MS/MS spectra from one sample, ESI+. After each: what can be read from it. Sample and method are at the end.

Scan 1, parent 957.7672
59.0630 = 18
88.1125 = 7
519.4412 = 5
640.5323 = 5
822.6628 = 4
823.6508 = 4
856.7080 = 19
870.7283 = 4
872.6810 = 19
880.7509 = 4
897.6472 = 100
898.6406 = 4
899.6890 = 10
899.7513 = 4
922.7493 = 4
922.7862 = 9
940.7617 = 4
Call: Tentative composition C61H101N2O6+. Another ion of the same compound would help confirm this. Eluted at 578 s.

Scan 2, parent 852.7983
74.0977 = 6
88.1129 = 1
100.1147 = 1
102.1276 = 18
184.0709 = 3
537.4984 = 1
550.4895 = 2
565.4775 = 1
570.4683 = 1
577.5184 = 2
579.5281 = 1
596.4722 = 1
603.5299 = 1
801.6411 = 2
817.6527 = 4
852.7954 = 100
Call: Fragments with one fitting formula: 102.1276 C6H16N+, 88.1129 C5H14N+. Formula: undetermined. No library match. Eluted at 602 s.

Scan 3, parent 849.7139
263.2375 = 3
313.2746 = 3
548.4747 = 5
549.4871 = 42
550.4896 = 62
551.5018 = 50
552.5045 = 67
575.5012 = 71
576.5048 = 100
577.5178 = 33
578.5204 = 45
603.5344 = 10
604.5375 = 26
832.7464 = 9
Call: Tentative composition C52H97O8+. Eluted at 620 s.

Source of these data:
Run type: pooled QC
Method: positive mode
Study: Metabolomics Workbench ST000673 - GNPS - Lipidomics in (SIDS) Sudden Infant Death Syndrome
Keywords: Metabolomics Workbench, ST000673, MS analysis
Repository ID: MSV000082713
